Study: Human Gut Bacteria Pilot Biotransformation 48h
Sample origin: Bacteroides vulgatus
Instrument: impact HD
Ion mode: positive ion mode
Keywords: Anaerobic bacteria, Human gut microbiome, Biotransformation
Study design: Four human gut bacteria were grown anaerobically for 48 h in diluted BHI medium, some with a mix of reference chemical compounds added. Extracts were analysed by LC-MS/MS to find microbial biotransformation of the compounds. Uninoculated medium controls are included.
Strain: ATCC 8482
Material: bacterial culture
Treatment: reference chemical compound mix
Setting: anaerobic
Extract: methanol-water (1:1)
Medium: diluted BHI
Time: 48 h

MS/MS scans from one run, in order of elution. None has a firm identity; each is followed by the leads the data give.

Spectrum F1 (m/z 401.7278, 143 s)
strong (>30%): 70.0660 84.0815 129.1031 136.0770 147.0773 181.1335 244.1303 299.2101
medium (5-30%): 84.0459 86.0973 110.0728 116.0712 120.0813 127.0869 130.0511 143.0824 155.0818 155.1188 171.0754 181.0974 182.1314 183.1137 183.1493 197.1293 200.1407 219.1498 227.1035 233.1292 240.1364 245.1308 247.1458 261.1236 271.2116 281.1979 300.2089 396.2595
By mass alone: 155.1188 C8H15N2O+, 147.0773 C5H11N2O3+, 143.0824 C6H11N2O2+, 130.0511 C5H8NO3+, 129.1031 C6H13N2O+, 127.0869 C6H11N2O+, 120.0813 C8H10N+, 116.0712 C5H10NO2+, 86.0973 C5H12N+, 84.0815 C5H10N+. No confident formula. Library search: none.

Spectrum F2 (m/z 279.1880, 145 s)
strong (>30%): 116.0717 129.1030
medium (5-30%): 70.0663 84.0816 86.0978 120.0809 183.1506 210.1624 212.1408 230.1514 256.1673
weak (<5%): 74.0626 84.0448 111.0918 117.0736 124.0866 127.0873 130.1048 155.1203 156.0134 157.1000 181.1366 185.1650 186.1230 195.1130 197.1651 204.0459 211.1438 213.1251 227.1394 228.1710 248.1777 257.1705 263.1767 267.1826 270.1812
By mass alone: 116.0717 C5H10NO2+, 84.0816 C5H10N+. No confident formula. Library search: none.

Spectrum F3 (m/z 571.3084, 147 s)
strong (>30%): 215.1401 [C10H19N2O3+] 230.1145 [C9H16N3O4+]
medium (5-30%): 70.0666 86.0979 [C5H12N+] 116.0719 [C5H10NO2+] 171.0766 [C7H11N2O3+] 197.1287 [C10H17N2O2+] 213.0879 [C9H13N2O4+] 213.1238 [C10H17N2O3+] 216.1429 231.1163 243.1353 [C11H19N2O4+] 329.1822 [C13H29O9+]
weak (<5%): 86.0614 110.0707 127.0873 129.1033 133.0610 [C4H9N2O3+] 143.0821 155.0824 [C7H11N2O2+] 156.0799 185.1657 212.1013 213.1614 217.1187 225.1253 229.1561 244.1349 [C15H18NO2+] 260.1252 342.1995
Tentative composition C25H43N6O9+.
Candidates for C25H42N6O9 [M+H]+, with the chance of each: 0.29 CCC(C)C(NC(=O)C(N)CCC(=O)O)C(=O)NC(C(=O)N1CCCC1C(=O)NC(CC(N)=O)C(=O)O)C(C)C; 0.71 not listed

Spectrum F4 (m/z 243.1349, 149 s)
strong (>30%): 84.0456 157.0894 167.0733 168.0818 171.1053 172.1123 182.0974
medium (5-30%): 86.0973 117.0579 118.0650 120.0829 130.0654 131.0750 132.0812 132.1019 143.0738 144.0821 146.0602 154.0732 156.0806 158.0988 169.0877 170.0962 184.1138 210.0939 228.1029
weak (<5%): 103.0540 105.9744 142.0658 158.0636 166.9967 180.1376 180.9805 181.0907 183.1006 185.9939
Composition C11H19N2O4+; not identified further. A better scan would help confirm this. Some main peaks are unassigned, so the spectrum may be mixed.

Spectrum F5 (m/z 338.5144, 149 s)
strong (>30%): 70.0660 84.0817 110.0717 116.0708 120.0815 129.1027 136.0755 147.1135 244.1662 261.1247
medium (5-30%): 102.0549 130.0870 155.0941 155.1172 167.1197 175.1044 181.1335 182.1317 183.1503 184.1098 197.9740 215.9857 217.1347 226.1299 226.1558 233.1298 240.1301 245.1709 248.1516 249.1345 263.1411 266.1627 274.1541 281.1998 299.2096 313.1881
By mass alone: 130.0870 C6H12NO2+, 129.1027 C6H13N2O+, 120.0815 C8H10N+, 116.0708 C5H10NO2+, 110.0717 C5H8N3+, 84.0817 C5H10N+, 70.0660 C4H8N+. No confident formula. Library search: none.

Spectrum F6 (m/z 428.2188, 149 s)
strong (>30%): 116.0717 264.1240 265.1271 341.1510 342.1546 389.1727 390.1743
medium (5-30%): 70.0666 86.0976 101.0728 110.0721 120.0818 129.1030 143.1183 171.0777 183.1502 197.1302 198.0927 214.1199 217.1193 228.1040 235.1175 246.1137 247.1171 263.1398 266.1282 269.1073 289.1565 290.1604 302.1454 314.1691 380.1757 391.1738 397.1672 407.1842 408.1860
By mass alone: 171.0777 C7H11N2O3+, 143.1183 C7H15N2O+, 129.1030 C6H13N2O+, 120.0818 C8H10N+, 116.0717 C5H10NO2+, 110.0721 C5H8N3+. No confident formula. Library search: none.

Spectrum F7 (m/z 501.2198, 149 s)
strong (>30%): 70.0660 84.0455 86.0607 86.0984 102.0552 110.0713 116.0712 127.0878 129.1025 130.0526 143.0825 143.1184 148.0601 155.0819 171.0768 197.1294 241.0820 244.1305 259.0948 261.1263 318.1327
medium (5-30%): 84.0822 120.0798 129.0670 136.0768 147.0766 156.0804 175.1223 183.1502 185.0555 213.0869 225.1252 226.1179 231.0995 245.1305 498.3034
By mass alone: 155.0819 C7H11N2O2+, 143.1184 C7H15N2O+, 143.0825 C6H11N2O2+, 136.0768 C8H10NO+, 129.1025 C6H13N2O+, 129.0670 C5H9N2O2+, 127.0878 C6H11N2O+, 116.0712 C5H10NO2+, 102.0552 C4H8NO2+, 86.0607 C4H8NO+, 70.0660 C4H8N+. No confident formula. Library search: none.

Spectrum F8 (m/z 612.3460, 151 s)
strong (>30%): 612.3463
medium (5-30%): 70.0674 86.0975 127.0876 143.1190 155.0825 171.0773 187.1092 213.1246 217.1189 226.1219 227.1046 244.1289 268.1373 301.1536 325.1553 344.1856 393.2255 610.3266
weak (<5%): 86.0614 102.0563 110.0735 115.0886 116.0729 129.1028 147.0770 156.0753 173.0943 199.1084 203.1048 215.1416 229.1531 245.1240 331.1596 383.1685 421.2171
By mass alone: 171.0773 C7H11N2O3+, 155.0825 C7H11N2O2+, 147.0770 C5H11N2O3+, 143.1190 C7H15N2O+, 129.1028 C6H13N2O+, 127.0876 C6H11N2O+. No confident formula. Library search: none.

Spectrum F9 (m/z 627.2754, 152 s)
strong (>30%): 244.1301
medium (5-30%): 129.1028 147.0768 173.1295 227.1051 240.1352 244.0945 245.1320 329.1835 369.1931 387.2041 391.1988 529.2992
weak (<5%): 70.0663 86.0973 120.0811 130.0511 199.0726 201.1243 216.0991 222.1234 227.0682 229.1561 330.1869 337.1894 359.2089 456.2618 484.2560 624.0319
By mass alone: 173.1295 C8H17N2O2+, 129.1028 C6H13N2O+. No confident formula. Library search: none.

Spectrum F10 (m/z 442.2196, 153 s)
strong (>30%): 70.0664 [C4H8N+] 84.0452 [C4H6NO+] 86.0975 [C5H12N+] 102.0559 [C4H8NO2+] 110.0717 [C5H8N3+] 116.0713 [C5H10NO2+] 129.1034 [C6H13N2O+] 140.0715 [C7H10NO2+] 185.0927 [C8H13N2O3+] 203.1036 [C8H15N2O4+] 213.1240 [C10H17N2O3+] 217.0835 [C8H13N2O5+] 231.0983 [C9H15N2O5+] 235.1206 244.1300 [C10H18N3O4+] 245.0780 [C9H13N2O6+] 253.1313
medium (5-30%): 74.0612 [C3H8NO+] 84.0817 [C5H10N+] 101.0725 [C4H9N2O+] 156.0801 166.0622 [C7H8N3O2+] 171.0775 [C7H11N2O3+] 181.0625 [C8H9N2O3+] 197.1297 [C10H17N2O2+] 199.0713 200.1409 [C9H18N3O2+] 215.1398 [C10H19N2O3+] 218.0867 227.0675 [C9H11N2O5+] 227.1037 [C10H15N2O4+] 242.1520 [C11H20N3O3+] 251.1521 [C14H21NO3+•] 324.1579 [C15H22N3O5+] 328.1127 346.1249
Tentative composition C20H32N3O8+. This ion alone may not settle the call.

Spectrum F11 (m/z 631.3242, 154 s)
strong (>30%): 244.1300 [C10H18N3O4+] 631.3242 [precursor]
medium (5-30%): 129.1029 [C6H13N2O+] 147.0770 [C5H11N2O3+] 227.1096 229.1556 [C11H21N2O3+] 240.1352 [C11H18N3O3+] 245.1329 255.1097 272.1360 369.1932 387.2042 391.1994 518.2395 614.2988 [C26H44N7O8S+ loss of NH3]
weak (<5%): 70.0663 [C4H8N+] 112.0880 120.0822 130.0504 157.1087 183.1246 213.0883 222.1246 337.1879 358.1548 359.2096 370.1928 375.1814 386.1506 388.2085 392.2002 403.1779 456.2621 484.2569 501.2135 615.3021
Tentative composition C26H47N8O8S+. A better scan would help confirm this.

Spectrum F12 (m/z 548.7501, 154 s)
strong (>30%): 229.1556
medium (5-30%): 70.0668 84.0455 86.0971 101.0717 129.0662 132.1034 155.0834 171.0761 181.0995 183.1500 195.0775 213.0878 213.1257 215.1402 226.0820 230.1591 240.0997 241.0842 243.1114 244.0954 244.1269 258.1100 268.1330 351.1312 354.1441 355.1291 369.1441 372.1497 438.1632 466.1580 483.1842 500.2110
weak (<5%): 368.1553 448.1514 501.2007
By mass alone: 129.0662 C5H9N2O2+, 101.0717 C4H9N2O+, 86.0971 C5H12N+. No confident formula. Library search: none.

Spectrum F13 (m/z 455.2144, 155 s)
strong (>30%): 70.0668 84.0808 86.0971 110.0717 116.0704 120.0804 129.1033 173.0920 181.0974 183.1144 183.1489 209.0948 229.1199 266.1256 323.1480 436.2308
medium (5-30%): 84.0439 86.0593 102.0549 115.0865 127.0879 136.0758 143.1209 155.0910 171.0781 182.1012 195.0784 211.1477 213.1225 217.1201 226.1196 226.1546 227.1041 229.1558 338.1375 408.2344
By mass alone: 129.1033 C6H13N2O+, 110.0717 C5H8N3+, 86.0971 C5H12N+. No confident formula. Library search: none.

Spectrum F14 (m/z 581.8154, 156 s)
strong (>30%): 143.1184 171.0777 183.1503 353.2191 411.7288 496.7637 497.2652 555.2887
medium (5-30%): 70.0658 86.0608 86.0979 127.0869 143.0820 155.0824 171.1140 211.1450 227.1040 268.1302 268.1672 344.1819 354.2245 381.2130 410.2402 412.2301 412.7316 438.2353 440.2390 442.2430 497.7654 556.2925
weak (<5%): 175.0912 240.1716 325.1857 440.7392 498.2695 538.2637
By mass alone: 171.1140 C8H15N2O2+, 171.0777 C7H11N2O3+, 155.0824 C7H11N2O2+, 143.1184 C7H15N2O+, 143.0820 C6H11N2O2+, 127.0869 C6H11N2O+, 86.0608 C4H8NO+, 70.0658 C4H8N+. No confident formula. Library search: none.

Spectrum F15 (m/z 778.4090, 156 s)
strong (>30%): 454.2303 [C19H36NO11+] 511.2506 778.4094 [precursor]
medium (5-30%): 127.0873 [C6H11N2O+] 155.0822 [C7H11N2O2+] 187.1078 268.1292 [C10H16N6O3+•] 325.1519 325.1871 [C14H29O8+] 357.1763 394.2436 [C14H32N7O6+] 422.2406 [C19H36NO9+] 455.2339 512.2546 592.3079 [C22H42N9O10+]
weak (<5%): 70.0652 [C4H8N+] 156.0858 171.0777 183.1517 230.1149 244.1292 250.1548 268.1653 [C9H18N9O+] 297.1952 309.1553 341.1807 345.1781 358.1812 395.2489 423.2434 456.2338 496.7620 535.2896 564.3079 593.3094 760.4020
C35H56N9O11+; most likely C35H55N9O11 as [M+H]+. No structure assigned.
Candidates for C35H55N9O11 [M+H]+, with the chance of each: 0.11 CC(C)CC(NC(=O)C1CCCN1C(=O)CN)C(=O)NCC(=O)N1CCCC1C(=O)N1CC(O)CC1C(=O)NCC(=O)N1CCCC1C(=O)NC(C)C(=O)O (in silico); 0.89 not listed
